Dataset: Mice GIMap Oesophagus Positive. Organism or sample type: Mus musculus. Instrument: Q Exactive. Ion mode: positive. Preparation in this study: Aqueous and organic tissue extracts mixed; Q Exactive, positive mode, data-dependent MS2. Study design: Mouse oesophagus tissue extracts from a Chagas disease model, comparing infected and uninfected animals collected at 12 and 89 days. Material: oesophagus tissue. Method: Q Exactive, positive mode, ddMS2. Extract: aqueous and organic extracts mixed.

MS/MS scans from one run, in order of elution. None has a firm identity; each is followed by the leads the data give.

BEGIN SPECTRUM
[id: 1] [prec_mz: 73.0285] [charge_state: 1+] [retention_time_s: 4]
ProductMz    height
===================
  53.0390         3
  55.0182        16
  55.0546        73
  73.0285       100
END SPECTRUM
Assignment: Ion C3H5O2+, likely [M+H]+ of C3H4O2; structure open.

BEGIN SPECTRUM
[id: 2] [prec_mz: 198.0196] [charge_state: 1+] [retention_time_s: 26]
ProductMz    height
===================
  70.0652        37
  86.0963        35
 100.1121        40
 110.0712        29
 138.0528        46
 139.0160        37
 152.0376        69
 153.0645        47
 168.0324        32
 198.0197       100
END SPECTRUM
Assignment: Unknown.

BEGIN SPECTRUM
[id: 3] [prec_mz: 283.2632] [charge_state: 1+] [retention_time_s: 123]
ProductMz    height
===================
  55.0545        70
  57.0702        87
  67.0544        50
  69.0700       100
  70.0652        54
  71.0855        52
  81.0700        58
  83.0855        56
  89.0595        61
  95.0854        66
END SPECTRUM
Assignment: Small ions: 95.0854 C7H11+, 89.0595 C4H9O2+, 83.0855 C6H11+, 81.0700 C6H9+, 71.0855 C5H11+, 70.0652 C4H8N+, 69.0700 C5H9+, 67.0544 C5H7+, 57.0702 C4H9+, 55.0545 C4H7+.

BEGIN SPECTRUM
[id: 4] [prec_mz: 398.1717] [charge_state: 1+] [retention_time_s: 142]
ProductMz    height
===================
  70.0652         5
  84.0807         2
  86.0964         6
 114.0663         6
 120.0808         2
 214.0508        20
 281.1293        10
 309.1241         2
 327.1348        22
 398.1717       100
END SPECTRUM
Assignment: Best ion formula, uncertain: C16H29N3NaO5S+.
Annotated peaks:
- 70.0652 C4H8N+
- 84.0807 C5H10N+
- 86.0964 C5H12N+
- 114.0663 C4H8N3O+
- 120.0808 C8H10N+
- 281.1293 C12H22N2NaO2S+ (C4H7NO3 lost)
- 309.1241 C13H22N2NaO3S+ (C3H7NO2 lost)
- 327.1348 C13H24N2NaO4S+ (C3H5NO lost)
- 398.1717 precursor

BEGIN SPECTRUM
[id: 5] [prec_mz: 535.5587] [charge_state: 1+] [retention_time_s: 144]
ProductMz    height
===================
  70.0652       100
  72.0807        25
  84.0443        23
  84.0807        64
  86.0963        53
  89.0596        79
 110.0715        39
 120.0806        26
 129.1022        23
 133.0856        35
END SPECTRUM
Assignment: Small ions: 133.0856 C6H13O3+, 129.1022 C6H13N2O+, 120.0806 C8H10N+, 110.0715 C5H8N3+, 89.0596 C4H9O2+, 86.0963 C5H12N+, 84.0807 C5H10N+, 84.0443 C4H6NO+, 72.0807 C4H10N+, 70.0652 C4H8N+.

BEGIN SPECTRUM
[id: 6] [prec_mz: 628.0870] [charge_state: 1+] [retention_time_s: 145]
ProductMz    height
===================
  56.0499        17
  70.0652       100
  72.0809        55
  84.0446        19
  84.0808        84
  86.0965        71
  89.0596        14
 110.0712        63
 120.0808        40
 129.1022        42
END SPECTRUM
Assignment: Small ions: 129.1022 C6H13N2O+, 120.0808 C8H10N+, 110.0712 C5H8N3+, 89.0596 C4H9O2+, 86.0965 C5H12N+, 84.0808 C5H10N+, 84.0446 C4H6NO+, 72.0809 C4H10N+, 70.0652 C4H8N+, 56.0499 C3H6N+.

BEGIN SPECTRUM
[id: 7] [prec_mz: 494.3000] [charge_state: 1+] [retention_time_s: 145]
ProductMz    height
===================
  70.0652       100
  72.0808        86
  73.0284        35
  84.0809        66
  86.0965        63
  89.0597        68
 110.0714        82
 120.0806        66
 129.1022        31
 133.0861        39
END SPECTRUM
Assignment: Small ions: 133.0861 C6H13O3+, 129.1022 C6H13N2O+, 120.0806 C8H10N+, 110.0714 C5H8N3+, 89.0597 C4H9O2+, 86.0965 C5H12N+, 84.0809 C5H10N+, 73.0284 C3H5O2+, 72.0808 C4H10N+, 70.0652 C4H8N+.

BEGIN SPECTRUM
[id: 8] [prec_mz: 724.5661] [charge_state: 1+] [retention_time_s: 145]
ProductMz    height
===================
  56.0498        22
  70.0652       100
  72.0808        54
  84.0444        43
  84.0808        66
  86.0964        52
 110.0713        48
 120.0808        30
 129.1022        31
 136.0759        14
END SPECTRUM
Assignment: Ranked ion formulas (unconfirmed): C37H78N3O10+ (score 0.20, explains 100%). Small ions: 136.0759 C8H10NO+, 129.1022 C6H13N2O+, 120.0808 C8H10N+, 110.0713 C5H8N3+, 86.0964 C5H12N+, 84.0808 C5H10N+, 84.0444 C4H6NO+, 72.0808 C4H10N+, 70.0652 C4H8N+, 56.0498 C3H6N+.

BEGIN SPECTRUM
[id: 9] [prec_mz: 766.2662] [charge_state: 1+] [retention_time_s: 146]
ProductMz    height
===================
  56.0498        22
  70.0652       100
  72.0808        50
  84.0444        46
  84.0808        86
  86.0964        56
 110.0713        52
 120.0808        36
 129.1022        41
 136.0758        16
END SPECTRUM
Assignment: Small ions: 136.0758 C8H10NO+, 129.1022 C6H13N2O+, 120.0808 C8H10N+, 110.0713 C5H8N3+, 86.0964 C5H12N+, 84.0808 C5H10N+, 84.0444 C4H6NO+, 72.0808 C4H10N+, 70.0652 C4H8N+, 56.0498 C3H6N+.

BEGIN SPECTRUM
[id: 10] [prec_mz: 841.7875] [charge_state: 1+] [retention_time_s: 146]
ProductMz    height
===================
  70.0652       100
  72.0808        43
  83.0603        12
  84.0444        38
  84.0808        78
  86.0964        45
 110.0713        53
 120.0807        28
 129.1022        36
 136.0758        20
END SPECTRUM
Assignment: Small ions: 136.0758 C8H10NO+, 129.1022 C6H13N2O+, 120.0807 C8H10N+, 110.0713 C5H8N3+, 86.0964 C5H12N+, 84.0808 C5H10N+, 84.0444 C4H6NO+, 83.0603 C4H7N2+, 72.0808 C4H10N+, 70.0652 C4H8N+.

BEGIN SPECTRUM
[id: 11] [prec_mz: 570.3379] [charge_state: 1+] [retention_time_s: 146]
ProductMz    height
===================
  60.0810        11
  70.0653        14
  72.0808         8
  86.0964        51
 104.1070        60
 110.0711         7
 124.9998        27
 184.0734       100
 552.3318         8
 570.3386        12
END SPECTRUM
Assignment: A weak lead: LPC 18:1;O3, C26H52NO10P, [M+H]+.
Annotated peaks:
- 60.0810 C3H10N+
- 70.0653 C4H8N+
- 72.0808 C4H10N+
- 86.0964 C5H12N+
- 104.1070 C5H14NO+
- 124.9998 C2H6O4P+
- 184.0734 C5H15NO4P+
- 570.3386 precursor

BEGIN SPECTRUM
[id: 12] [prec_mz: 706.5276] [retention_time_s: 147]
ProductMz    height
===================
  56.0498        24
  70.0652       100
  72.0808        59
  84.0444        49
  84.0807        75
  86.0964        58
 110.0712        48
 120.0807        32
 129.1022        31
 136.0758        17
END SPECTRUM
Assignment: Small ions: 136.0758 C8H10NO+, 129.1022 C6H13N2O+, 120.0807 C8H10N+, 110.0712 C5H8N3+, 86.0964 C5H12N+, 84.0807 C5H10N+, 84.0444 C4H6NO+, 72.0808 C4H10N+, 70.0652 C4H8N+, 56.0498 C3H6N+.

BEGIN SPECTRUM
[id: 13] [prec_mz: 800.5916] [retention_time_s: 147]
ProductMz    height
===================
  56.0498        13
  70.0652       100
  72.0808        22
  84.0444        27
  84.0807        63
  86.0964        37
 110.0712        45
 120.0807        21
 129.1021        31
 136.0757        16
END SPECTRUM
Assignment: Small ions: 136.0757 C8H10NO+, 129.1021 C6H13N2O+, 120.0807 C8H10N+, 110.0712 C5H8N3+, 86.0964 C5H12N+, 84.0807 C5H10N+, 84.0444 C4H6NO+, 72.0808 C4H10N+, 70.0652 C4H8N+, 56.0498 C3H6N+.

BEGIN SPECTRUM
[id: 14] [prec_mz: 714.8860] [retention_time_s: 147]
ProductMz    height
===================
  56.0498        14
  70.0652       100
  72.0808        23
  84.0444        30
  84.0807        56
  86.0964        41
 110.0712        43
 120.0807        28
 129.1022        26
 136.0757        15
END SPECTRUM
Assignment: Small ions: 136.0757 C8H10NO+, 129.1022 C6H13N2O+, 120.0807 C8H10N+, 110.0712 C5H8N3+, 86.0964 C5H12N+, 84.0807 C5H10N+, 84.0444 C4H6NO+, 72.0808 C4H10N+, 70.0652 C4H8N+, 56.0498 C3H6N+.

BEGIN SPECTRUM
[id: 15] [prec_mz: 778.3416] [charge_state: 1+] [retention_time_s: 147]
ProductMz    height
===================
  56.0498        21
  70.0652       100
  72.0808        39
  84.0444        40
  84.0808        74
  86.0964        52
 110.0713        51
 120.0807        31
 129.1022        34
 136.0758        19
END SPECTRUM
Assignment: Small ions: 136.0758 C8H10NO+, 129.1022 C6H13N2O+, 120.0807 C8H10N+, 110.0713 C5H8N3+, 86.0964 C5H12N+, 84.0808 C5H10N+, 84.0444 C4H6NO+, 72.0808 C4H10N+, 70.0652 C4H8N+, 56.0498 C3H6N+.

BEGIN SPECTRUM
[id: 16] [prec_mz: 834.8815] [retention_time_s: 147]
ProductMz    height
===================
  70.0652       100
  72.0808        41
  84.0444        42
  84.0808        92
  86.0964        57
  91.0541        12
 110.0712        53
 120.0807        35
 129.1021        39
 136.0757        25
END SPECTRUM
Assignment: Small ions: 136.0757 C8H10NO+, 129.1021 C6H13N2O+, 120.0807 C8H10N+, 110.0712 C5H8N3+, 91.0541 C7H7+, 86.0964 C5H12N+, 84.0808 C5H10N+, 84.0444 C4H6NO+, 72.0808 C4H10N+, 70.0652 C4H8N+.

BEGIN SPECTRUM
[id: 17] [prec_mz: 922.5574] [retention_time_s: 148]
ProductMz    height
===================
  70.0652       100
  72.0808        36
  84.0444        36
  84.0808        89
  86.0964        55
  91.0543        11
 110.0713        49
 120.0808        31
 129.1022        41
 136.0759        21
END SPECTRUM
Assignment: Small ions: 136.0759 C8H10NO+, 129.1022 C6H13N2O+, 120.0808 C8H10N+, 110.0713 C5H8N3+, 91.0543 C7H7+, 86.0964 C5H12N+, 84.0808 C5H10N+, 84.0444 C4H6NO+, 72.0808 C4H10N+, 70.0652 C4H8N+.

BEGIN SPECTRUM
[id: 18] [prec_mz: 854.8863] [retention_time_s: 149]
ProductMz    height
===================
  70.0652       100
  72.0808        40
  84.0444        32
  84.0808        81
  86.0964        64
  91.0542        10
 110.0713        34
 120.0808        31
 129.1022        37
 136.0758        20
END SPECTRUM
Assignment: Small ions: 136.0758 C8H10NO+, 129.1022 C6H13N2O+, 120.0808 C8H10N+, 110.0713 C5H8N3+, 91.0542 C7H7+, 86.0964 C5H12N+, 84.0808 C5H10N+, 84.0444 C4H6NO+, 72.0808 C4H10N+, 70.0652 C4H8N+.

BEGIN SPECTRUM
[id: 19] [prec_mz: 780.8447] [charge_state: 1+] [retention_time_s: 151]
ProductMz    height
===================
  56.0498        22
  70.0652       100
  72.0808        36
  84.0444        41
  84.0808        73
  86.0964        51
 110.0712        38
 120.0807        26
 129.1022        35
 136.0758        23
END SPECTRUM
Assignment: Small ions: 136.0758 C8H10NO+, 129.1022 C6H13N2O+, 120.0807 C8H10N+, 110.0712 C5H8N3+, 86.0964 C5H12N+, 84.0808 C5H10N+, 84.0444 C4H6NO+, 72.0808 C4H10N+, 70.0652 C4H8N+, 56.0498 C3H6N+.

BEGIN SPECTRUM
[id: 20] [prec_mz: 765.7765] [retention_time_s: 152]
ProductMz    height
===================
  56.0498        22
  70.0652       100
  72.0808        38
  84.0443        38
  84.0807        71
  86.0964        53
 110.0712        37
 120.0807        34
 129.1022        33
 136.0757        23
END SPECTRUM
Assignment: Small ions: 136.0757 C8H10NO+, 129.1022 C6H13N2O+, 120.0807 C8H10N+, 110.0712 C5H8N3+, 86.0964 C5H12N+, 84.0807 C5H10N+, 84.0443 C4H6NO+, 72.0808 C4H10N+, 70.0652 C4H8N+, 56.0498 C3H6N+.

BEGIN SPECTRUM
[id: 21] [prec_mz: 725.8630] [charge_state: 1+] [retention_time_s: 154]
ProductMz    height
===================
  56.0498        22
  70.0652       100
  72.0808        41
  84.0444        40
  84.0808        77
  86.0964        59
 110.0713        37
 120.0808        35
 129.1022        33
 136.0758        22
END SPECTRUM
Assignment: Small ions: 136.0758 C8H10NO+, 129.1022 C6H13N2O+, 120.0808 C8H10N+, 110.0713 C5H8N3+, 86.0964 C5H12N+, 84.0808 C5H10N+, 84.0444 C4H6NO+, 72.0808 C4H10N+, 70.0652 C4H8N+, 56.0498 C3H6N+.

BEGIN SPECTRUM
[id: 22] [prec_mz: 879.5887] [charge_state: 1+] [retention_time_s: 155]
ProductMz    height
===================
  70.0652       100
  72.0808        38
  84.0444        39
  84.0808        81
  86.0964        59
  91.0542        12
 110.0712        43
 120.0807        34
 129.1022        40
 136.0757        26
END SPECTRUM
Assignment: Small ions: 136.0757 C8H10NO+, 129.1022 C6H13N2O+, 120.0807 C8H10N+, 110.0712 C5H8N3+, 91.0542 C7H7+, 86.0964 C5H12N+, 84.0808 C5H10N+, 84.0444 C4H6NO+, 72.0808 C4H10N+, 70.0652 C4H8N+.

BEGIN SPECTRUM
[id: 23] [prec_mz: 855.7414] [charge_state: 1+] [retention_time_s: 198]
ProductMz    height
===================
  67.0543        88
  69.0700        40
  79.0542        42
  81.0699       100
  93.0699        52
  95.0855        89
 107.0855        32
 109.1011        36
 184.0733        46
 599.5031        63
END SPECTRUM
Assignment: Small ions: 109.1011 C8H13+, 107.0855 C8H11+, 95.0855 C7H11+, 93.0699 C7H9+, 81.0699 C6H9+, 79.0542 C6H7+, 69.0700 C5H9+, 67.0543 C5H7+.

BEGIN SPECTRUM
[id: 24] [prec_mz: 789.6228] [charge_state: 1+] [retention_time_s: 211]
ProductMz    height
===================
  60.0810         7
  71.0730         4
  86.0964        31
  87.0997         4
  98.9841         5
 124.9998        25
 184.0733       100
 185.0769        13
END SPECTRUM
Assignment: A weak lead: PC 36:1, C44H86NO8P, [M+H]+. The selected precursor is its M+1 isotope peak.

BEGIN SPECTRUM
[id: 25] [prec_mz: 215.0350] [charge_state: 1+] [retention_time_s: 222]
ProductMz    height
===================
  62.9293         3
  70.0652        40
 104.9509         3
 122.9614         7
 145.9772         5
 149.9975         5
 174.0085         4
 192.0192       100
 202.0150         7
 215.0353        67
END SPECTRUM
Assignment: Probably not a sample metabolite as such: iron adduct ion, FeC6H13N3O2+.

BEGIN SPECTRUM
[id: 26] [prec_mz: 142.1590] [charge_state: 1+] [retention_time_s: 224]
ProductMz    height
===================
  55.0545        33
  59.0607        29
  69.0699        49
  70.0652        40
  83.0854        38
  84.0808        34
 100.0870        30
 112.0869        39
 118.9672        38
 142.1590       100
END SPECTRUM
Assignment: The ion is C9H20N+.

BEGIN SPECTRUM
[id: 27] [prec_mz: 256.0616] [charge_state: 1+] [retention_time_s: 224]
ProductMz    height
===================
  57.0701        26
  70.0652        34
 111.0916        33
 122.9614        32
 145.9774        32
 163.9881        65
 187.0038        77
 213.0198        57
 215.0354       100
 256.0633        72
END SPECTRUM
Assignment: Probably not a sample metabolite as such: iron adduct ion, FeC8H16N4O2+.

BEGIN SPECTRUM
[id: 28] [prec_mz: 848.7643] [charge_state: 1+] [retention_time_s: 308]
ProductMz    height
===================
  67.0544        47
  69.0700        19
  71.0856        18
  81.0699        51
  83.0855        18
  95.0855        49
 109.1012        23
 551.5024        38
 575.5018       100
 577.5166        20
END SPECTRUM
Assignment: Best ion formula, uncertain: C53H100NO6+.

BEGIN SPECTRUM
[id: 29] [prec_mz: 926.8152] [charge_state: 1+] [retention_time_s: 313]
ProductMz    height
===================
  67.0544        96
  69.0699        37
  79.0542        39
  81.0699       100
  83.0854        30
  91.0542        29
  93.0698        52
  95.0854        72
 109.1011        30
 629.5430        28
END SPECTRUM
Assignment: Best ion formula, uncertain: C59H108NO6+.
Annotated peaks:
- 67.0544 C5H7+
- 69.0699 C5H9+
- 79.0542 C6H7+
- 81.0699 C6H9+
- 83.0854 C6H11+
- 91.0542 C7H7+
- 93.0698 C7H9+
- 95.0854 C7H11+
- 109.1011 C8H13+

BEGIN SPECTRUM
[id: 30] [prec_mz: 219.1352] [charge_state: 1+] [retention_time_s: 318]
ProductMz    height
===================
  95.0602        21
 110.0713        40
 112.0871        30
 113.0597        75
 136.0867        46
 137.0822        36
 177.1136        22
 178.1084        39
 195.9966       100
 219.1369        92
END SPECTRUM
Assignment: Small ions: 137.0822 C6H9N4+, 136.0867 C7H10N3+, 113.0597 C6H9O2+, 112.0871 C5H10N3+, 110.0713 C5H8N3+.

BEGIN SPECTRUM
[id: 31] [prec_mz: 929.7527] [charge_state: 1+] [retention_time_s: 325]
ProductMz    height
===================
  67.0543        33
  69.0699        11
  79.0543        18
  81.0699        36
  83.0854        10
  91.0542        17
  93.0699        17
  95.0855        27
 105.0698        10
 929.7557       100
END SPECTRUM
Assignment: Ion C59H102NaO6+, likely [M+Na]+ of C59H102O6; structure open.
Annotated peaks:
- 67.0543 C5H7+
- 69.0699 C5H9+
- 79.0543 C6H7+
- 81.0699 C6H9+
- 83.0854 C6H11+
- 91.0542 C7H7+
- 93.0699 C7H9+
- 95.0855 C7H11+
- 105.0698 C8H9+
- 929.7557 precursor

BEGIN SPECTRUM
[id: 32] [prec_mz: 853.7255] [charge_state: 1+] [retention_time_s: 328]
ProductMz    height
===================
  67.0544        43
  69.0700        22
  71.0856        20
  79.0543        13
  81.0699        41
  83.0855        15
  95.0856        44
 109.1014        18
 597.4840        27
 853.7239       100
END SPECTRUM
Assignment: Ion C53H98NaO6+, likely [M+Na]+ of C53H98O6; structure open. Likely class: Glycerolipids.
Annotated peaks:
- 67.0544 C5H7+
- 69.0700 C5H9+
- 71.0856 C5H11+
- 79.0543 C6H7+
- 81.0699 C6H9+
- 83.0855 C6H11+
- 95.0856 C7H11+
- 109.1014 C8H13+
- 597.4840 C37H66NaO4+
- 853.7239 precursor

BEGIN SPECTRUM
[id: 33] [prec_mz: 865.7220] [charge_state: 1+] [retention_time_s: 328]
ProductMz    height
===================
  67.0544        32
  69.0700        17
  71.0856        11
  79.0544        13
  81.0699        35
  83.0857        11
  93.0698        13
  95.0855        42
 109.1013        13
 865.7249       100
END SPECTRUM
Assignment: Ion C54H98NaO6+, likely [M+Na]+ of C54H98O6; structure open. Likely class: Glycerolipids.
Annotated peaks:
- 67.0544 C5H7+
- 69.0700 C5H9+
- 71.0856 C5H11+
- 79.0544 C6H7+
- 81.0699 C6H9+
- 83.0857 C6H11+
- 93.0698 C7H9+
- 95.0855 C7H11+
- 109.1013 C8H13+
- 865.7249 precursor

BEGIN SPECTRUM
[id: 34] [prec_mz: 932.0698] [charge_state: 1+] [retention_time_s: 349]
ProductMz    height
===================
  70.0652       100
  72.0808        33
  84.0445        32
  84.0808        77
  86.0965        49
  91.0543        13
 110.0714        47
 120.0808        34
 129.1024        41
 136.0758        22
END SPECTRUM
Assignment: Small ions: 136.0758 C8H10NO+, 129.1024 C6H13N2O+, 120.0808 C8H10N+, 110.0714 C5H8N3+, 91.0543 C7H7+, 86.0965 C5H12N+, 84.0808 C5H10N+, 84.0445 C4H6NO+, 72.0808 C4H10N+, 70.0652 C4H8N+.
